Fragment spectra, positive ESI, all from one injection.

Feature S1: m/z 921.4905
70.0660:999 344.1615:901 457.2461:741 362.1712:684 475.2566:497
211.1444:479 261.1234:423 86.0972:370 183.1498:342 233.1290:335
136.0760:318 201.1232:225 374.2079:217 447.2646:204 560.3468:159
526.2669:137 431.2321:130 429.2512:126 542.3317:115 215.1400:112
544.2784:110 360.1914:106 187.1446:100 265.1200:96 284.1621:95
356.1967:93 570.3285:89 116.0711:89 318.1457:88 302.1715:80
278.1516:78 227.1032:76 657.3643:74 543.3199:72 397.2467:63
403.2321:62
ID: Low-mass fragments fit 136.0760 C8H10NO+, 116.0711 C5H10NO2+, 86.0972 C5H12N+, 70.0660 C4H8N+. RT = 524 s

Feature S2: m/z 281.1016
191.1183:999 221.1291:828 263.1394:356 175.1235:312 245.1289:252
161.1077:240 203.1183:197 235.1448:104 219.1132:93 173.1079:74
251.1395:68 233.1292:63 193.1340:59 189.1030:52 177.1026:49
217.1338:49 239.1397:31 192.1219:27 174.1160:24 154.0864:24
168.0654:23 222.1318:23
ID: Tentative composition C14H17O6+. The call may need more than this one scan. RT = 525 s

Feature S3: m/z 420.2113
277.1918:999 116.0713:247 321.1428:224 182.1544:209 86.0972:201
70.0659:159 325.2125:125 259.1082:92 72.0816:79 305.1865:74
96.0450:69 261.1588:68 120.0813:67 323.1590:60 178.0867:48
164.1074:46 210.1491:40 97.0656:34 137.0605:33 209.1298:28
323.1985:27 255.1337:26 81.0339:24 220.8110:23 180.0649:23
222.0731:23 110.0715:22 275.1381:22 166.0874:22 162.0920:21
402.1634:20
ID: Low-mass fragments fit 120.0813 C8H10N+, 116.0713 C5H10NO2+, 96.0450 C5H6NO+, 86.0972 C5H12N+, 72.0816 C4H10N+, 70.0659 C4H8N+. RT = 524 s

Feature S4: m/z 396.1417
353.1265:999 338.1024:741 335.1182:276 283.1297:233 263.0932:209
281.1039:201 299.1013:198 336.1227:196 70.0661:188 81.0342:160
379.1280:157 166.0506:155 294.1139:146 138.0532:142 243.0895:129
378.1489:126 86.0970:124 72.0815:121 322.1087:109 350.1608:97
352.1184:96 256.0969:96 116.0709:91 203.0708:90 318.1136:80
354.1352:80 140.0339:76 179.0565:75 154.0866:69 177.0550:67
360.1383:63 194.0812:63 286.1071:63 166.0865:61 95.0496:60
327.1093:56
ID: Neutral losses: C2H4O2 to 336.1227. Low-mass fragments fit 154.0866 C8H12NO2+, 116.0709 C5H10NO2+, 95.0496 C6H7O+, 86.0970 C5H12N+, 81.0342 C5H5O+, 72.0815 C4H10N+. RT = 525 s

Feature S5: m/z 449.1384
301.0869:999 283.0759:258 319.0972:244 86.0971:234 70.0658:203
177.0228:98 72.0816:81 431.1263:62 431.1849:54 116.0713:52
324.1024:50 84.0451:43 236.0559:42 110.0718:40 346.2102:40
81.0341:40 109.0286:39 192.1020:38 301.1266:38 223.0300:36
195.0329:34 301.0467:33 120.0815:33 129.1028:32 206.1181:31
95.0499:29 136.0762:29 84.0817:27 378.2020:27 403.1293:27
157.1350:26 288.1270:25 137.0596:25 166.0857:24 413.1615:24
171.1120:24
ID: Low-mass fragments fit 116.0713 C5H10NO2+, 86.0971 C5H12N+, 72.0816 C4H10N+, 70.0658 C4H8N+. RT = 525 s

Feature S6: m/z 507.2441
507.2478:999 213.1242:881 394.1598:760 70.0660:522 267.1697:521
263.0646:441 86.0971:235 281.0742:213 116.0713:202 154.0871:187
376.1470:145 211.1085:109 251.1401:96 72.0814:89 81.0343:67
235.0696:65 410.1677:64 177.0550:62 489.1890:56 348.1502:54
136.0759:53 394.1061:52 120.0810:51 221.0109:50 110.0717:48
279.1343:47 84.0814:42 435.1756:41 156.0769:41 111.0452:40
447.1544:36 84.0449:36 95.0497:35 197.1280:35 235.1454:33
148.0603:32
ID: Tentative composition C24H35N4O8+. The call may need more than this one scan. RT = 524 s.
Peaks: 507.2478 precursor | 281.0742 C7H13N4O8+ | 279.1343 C14H19N2O4+ | 263.0646 C9H13NO8+• | 251.1401 C13H19N2O3+ | 213.1242 C10H17N2O3+ | 211.1085 C10H15N2O3+ | 177.0550 C10H9O3+ | 156.0769 C6H10N3O2+ | 154.0871 C8H12NO2+ | 136.0759 C8H10NO+ | 120.0810 C8H10N+ | 116.0713 C5H10NO2+ | 111.0452 C6H7O2+ | 110.0717 C5H8N3+ | 86.0971 C5H12N+ | 84.0814 C5H10N+ | 84.0449 C4H6NO+ | 81.0343 C5H5O+ | 72.0814 C4H10N+ | 70.0660 C4H8N+
Ranked candidates for C24H34N4O8 [M+H]+: CC(C)C(NC(=O)C1CCCN1C(=O)C(N)Cc1ccc(O)cc1)C(=O)NC(CCC(=O)O)C(=O)O (in silico), p=0.15 | something else, p=0.85

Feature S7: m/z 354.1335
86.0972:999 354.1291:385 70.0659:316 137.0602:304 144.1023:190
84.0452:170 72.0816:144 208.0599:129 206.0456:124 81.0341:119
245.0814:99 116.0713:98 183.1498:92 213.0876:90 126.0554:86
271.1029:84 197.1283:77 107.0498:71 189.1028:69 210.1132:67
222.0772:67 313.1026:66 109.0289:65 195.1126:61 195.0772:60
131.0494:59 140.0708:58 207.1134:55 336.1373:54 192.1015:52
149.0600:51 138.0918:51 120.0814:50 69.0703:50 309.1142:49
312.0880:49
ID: Tentative composition C20H20NO5+. RT = 523 s.
Peaks: 312.0880 C17H14NO5+ | 309.1142 C19H17O4+ | 245.0814 C14H13O4+ | 222.0772 C11H12NO4+ | 206.0456 C10H8NO4+ | 149.0600 C9H9O2+ | 140.0708 C7H10NO2+ | 138.0918 C8H12NO+ | 137.0602 C8H9O2+ | 131.0494 C9H7O+ | 126.0554 C6H8NO2+ | 120.0814 C8H10N+ | 116.0713 C5H10NO2+ | 109.0289 C6H5O2+ | 107.0498 C7H7O+ | 86.0972 C5H12N+ | 84.0452 C4H6NO+ | 81.0341 C5H5O+ | 72.0816 C4H10N+ | 70.0659 C4H8N+ | 69.0703 C5H9+

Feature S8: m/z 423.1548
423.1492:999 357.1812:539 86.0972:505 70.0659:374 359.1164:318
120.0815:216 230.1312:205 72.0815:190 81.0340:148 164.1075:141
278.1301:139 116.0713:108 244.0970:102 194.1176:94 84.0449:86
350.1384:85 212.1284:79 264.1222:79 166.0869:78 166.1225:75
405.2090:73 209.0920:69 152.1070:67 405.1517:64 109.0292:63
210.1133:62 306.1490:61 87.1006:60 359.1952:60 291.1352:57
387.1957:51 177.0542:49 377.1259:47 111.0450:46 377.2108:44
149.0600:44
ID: Low-mass fragments fit 164.1075 C10H14NO+, 120.0815 C8H10N+, 116.0713 C5H10NO2+, 111.0450 C6H7O2+, 109.0292 C6H5O2+, 86.0972 C5H12N+, 84.0449 C4H6NO+, 81.0340 C5H5O+, 72.0815 C4H10N+, 70.0659 C4H8N+. RT = 525 s

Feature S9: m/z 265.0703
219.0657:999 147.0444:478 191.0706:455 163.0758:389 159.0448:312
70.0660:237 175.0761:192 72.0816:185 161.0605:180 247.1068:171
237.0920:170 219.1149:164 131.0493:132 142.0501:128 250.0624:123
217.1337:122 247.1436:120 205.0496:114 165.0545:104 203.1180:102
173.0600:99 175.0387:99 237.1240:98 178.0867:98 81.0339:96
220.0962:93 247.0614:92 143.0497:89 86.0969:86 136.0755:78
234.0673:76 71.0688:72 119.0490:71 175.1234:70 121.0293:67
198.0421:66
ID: Neutral losses: CH2O2 to 219.0657, C2H4O2 to 205.0496, C2H2O3 to 191.0706. Low-mass fragments fit 142.0501 C6H8NO3+, 131.0493 C9H7O+, 86.0969 C5H12N+, 81.0339 C5H5O+, 72.0816 C4H10N+. RT = 524 s

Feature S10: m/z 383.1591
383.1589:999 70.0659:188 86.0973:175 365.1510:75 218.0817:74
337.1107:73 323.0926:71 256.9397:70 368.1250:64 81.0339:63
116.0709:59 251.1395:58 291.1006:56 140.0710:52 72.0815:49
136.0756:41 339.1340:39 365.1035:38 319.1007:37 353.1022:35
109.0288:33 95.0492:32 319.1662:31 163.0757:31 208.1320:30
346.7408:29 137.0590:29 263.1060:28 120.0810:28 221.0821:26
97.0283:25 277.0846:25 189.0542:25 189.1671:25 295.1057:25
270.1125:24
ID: Tentative composition C19H24N2NaO5+. This ion alone may not settle the call. RT = 524 s.
Peaks: 383.1589 precursor | 339.1340 C17H20N2NaO4+ | 319.1662 C17H23N2O4+ | 295.1057 C15H16N2NaO3+ | 291.1006 C17H16NaO3+ | 277.0846 C16H14NaO3+ | 263.1060 C16H16NaO2+ | 251.1395 C13H19N2O3+ | 221.0821 C12H13O4+ | 218.0817 C12H12NO3+ | 208.1320 C10H19NNaO2+ | 163.0757 C10H11O2+ | 140.0710 C7H10NO2+ | 136.0756 C8H10NO+ | 120.0810 C8H10N+ | 116.0709 C5H10NO2+ | 109.0288 C6H5O2+ | 97.0283 C5H5O2+ | 95.0492 C6H7O+ | 86.0973 C5H12N+ | 81.0339 C5H5O+ | 72.0815 C4H10N+ | 70.0659 C4H8N+

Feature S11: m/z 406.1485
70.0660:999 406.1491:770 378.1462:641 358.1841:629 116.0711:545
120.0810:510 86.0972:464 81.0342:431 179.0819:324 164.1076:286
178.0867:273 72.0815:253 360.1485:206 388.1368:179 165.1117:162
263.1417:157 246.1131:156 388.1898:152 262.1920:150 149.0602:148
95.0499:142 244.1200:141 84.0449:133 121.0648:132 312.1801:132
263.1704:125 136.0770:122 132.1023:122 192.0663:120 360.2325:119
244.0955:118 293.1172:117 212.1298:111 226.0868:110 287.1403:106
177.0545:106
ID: Neutral losses: C6H12O6 to 226.0868. Low-mass fragments fit 164.1076 C10H14NO+, 132.1023 C6H14NO2+, 120.0810 C8H10N+, 116.0711 C5H10NO2+, 95.0499 C6H7O+, 86.0972 C5H12N+, 84.0449 C4H6NO+, 81.0342 C5H5O+, 72.0815 C4H10N+, 70.0660 C4H8N+. RT = 524 s

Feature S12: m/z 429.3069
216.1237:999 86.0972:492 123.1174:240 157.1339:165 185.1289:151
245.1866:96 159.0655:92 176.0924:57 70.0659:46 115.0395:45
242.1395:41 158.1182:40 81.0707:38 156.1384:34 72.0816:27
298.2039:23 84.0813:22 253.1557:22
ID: Ion C21H41N4O5+, likely [M+H]+ of C21H40N4O5; structure open. RT = 524 s.
Peaks: 245.1866 C12H25N2O3+ | 242.1395 C12H20NO4+ | 216.1237 C10H18NO4+ | 185.1289 C9H17N2O2+ | 176.0924 C7H14NO4+ | 159.0655 C7H11O4+ | 158.1182 C8H16NO2+ | 157.1339 C8H17N2O+ | 123.1174 C9H15+ | 115.0395 C5H7O3+ | 86.0972 C5H12N+ | 70.0659 C4H8N+

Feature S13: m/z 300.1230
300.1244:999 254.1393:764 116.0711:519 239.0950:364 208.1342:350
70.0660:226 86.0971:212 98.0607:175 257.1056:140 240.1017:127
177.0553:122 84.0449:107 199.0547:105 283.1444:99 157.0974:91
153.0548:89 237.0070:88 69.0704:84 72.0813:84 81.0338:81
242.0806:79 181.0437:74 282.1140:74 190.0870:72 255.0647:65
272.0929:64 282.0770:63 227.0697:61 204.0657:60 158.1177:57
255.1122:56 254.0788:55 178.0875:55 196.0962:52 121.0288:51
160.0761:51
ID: Tentative composition C17H18NO4+. This ion alone may not settle the call. RT = 524 s.
Peaks: 300.1244 precursor | 282.1140 C17H16NO3+ | 272.0929 C15H14NO4+ | 257.1056 C15H15NO3+• | 239.0950 C15H13NO2+• | 204.0657 C11H10NO3+ | 190.0870 C11H12NO2+ | 178.0875 C10H12NO2+ | 177.0553 C10H9O3+ | 160.0761 C10H10NO+ | 153.0548 C8H9O3+ | 121.0288 C7H5O2+ | 116.0711 C5H10NO2+ | 98.0607 C5H8NO+ | 86.0971 C5H12N+ | 84.0449 C4H6NO+ | 81.0338 C5H5O+ | 72.0813 C4H10N+ | 70.0660 C4H8N+ | 69.0704 C5H9+

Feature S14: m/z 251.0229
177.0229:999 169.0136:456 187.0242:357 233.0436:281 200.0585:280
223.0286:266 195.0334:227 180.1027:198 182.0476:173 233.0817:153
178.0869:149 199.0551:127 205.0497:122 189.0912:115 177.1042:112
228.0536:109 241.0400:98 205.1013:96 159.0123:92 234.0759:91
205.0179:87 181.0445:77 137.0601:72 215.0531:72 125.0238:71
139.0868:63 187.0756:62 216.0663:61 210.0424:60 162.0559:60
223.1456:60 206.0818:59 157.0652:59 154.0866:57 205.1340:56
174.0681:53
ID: Neutral losses: CO to 223.0286, C2H2O3 to 177.0229. Low-mass fragments fit 125.0238 C6H5O3+. RT = 523 s

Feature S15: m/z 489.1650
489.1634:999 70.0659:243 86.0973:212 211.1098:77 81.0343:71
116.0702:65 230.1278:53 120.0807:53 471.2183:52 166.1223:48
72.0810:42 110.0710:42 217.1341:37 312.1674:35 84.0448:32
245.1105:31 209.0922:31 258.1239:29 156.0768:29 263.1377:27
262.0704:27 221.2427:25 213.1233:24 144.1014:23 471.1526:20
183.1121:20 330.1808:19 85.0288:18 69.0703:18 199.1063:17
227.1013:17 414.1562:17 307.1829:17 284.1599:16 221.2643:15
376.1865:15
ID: Low-mass fragments fit 86.0973 C5H12N+, 85.0288 C4H5O2+, 84.0448 C4H6NO+, 81.0343 C5H5O+, 72.0810 C4H10N+, 70.0659 C4H8N+, 69.0703 C5H9+. RT = 524 s

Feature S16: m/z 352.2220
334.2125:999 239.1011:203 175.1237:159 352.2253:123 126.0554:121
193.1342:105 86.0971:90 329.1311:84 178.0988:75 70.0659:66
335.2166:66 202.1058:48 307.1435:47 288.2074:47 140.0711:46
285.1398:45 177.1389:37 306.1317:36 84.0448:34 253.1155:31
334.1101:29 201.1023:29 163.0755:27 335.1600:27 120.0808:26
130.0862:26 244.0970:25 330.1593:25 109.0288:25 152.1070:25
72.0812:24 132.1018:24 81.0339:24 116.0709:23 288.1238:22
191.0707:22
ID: Ion C18H30N3O4+, likely [M+H]+ of C18H29N3O4; structure open. RT = 525 s

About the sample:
Source given for the study: cereal vinegar sediment (food)
MS platform: Q Exactive HF-X
Extract: 80% methanol
Material: cereal vinegar sediment
Method: positive mode, HSS T3, Q Exactive HF-X
Dataset: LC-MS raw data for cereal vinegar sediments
Keywords: cereal vinegar sediment, LC-MS
